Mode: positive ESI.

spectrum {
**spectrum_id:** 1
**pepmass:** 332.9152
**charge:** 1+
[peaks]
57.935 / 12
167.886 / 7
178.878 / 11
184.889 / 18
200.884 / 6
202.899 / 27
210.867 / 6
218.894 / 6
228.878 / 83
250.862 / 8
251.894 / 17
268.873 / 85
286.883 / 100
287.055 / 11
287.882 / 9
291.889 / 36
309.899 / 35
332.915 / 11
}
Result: Likely inorganic or metal-containing ion. Estimated probability 0.80. Eluted at 729 s.

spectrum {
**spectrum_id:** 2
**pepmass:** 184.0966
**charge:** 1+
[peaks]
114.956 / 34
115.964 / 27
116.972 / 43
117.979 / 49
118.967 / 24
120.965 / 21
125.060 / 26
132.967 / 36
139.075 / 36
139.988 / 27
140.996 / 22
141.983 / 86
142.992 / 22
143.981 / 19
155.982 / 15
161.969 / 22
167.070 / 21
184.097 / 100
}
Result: Composition C9H14NO3+; not identified further. This scan alone may not settle the call. Some main peaks are unassigned, so the spectrum may be mixed. Eluted at 726 s.

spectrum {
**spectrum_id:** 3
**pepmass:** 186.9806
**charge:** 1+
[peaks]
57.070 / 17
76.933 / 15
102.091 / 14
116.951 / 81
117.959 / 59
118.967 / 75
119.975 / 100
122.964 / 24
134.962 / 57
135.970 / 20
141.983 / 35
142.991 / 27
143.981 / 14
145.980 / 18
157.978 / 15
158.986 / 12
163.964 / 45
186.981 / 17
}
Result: Likely inorganic or metal-containing ion. Estimated probability 0.80. Eluted at 729 s.

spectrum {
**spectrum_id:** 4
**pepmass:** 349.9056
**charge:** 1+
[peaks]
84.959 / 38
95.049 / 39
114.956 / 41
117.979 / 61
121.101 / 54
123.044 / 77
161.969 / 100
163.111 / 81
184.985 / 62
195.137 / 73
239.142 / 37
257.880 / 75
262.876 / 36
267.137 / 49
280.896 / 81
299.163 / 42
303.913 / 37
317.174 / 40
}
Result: Likely inorganic or metal-containing ion. This scan alone may not settle the call. Estimated probability 0.78. Eluted at 729 s.

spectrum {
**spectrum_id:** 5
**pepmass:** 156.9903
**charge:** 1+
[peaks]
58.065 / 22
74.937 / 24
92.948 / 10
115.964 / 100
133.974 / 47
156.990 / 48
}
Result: Likely inorganic or metal-containing ion. Estimated probability 0.80. Eluted at 727 s.

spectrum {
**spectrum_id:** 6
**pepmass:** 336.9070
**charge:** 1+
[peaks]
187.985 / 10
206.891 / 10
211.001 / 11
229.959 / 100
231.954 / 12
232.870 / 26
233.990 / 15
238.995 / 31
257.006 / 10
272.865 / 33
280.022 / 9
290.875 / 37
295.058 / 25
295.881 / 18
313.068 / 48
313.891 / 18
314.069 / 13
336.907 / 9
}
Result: Likely inorganic or metal-containing ion. Estimated probability 0.80. Eluted at 729 s.

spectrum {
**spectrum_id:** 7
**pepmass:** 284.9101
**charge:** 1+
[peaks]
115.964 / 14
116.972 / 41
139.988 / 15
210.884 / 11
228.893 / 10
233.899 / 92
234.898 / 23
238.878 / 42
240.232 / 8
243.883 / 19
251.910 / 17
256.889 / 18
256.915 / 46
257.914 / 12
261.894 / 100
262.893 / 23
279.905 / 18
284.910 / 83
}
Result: Likely inorganic or metal-containing ion. Estimated probability 0.80. Eluted at 728 s.

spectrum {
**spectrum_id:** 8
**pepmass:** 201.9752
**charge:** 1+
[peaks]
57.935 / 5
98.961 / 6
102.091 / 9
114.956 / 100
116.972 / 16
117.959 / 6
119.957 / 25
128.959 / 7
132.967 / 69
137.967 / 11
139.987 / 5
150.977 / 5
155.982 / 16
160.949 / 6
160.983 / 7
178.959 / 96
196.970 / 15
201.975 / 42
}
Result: Likely inorganic or metal-containing ion. Estimated probability 0.80. Eluted at 728 s.

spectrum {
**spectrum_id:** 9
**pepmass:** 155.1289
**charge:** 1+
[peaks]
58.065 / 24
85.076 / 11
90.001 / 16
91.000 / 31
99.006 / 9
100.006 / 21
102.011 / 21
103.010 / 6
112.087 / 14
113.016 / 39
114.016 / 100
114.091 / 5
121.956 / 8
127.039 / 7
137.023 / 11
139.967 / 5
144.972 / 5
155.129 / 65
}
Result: Composition C7H15N4+; not identified further. This scan alone may not settle the call. Some main peaks are unassigned, so the spectrum may be mixed. Eluted at 727 s.

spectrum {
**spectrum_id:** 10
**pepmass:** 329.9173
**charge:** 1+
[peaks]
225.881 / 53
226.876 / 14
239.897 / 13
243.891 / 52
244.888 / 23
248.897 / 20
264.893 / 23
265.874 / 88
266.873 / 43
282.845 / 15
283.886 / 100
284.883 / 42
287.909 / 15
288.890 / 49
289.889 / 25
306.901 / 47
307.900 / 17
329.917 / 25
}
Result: Likely inorganic or metal-containing ion. Estimated probability 0.80. Eluted at 730 s.

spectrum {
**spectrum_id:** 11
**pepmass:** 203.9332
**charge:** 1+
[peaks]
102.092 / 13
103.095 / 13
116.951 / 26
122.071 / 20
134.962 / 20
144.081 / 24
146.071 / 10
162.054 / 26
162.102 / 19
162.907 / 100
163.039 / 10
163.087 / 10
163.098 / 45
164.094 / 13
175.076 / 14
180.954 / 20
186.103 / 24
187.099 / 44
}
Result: Unassigned. Eluted at 726 s.

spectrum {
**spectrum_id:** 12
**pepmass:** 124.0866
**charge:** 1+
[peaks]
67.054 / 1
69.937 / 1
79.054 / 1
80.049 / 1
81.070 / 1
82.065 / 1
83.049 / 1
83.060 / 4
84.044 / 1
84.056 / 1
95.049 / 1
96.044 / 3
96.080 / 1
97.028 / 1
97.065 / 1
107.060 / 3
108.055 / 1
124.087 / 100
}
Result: Composition C6H10N3+; not identified further. Eluted at 728 s.

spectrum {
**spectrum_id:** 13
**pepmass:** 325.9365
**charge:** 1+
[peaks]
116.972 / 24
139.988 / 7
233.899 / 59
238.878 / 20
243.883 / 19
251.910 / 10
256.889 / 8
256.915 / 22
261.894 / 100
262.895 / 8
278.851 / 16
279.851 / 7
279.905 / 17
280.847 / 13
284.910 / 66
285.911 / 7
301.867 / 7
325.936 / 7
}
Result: Likely inorganic or metal-containing ion. Estimated probability 0.80. Eluted at 727 s.

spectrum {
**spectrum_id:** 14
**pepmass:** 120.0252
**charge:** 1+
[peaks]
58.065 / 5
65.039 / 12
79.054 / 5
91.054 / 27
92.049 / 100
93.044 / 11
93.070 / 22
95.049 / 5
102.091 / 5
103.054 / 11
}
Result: Unknown. Eluted at 729 s.

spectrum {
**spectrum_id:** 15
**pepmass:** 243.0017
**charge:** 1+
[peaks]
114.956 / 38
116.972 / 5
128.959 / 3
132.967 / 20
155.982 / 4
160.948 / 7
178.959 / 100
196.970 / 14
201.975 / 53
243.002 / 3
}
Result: Likely inorganic or metal-containing ion. Estimated probability 0.80. Eluted at 728 s.

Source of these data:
Mass spectrometer: Q Exactive
Run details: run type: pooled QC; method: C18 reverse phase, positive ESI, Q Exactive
Data set: Chemical and Genetic Fungal Diversity
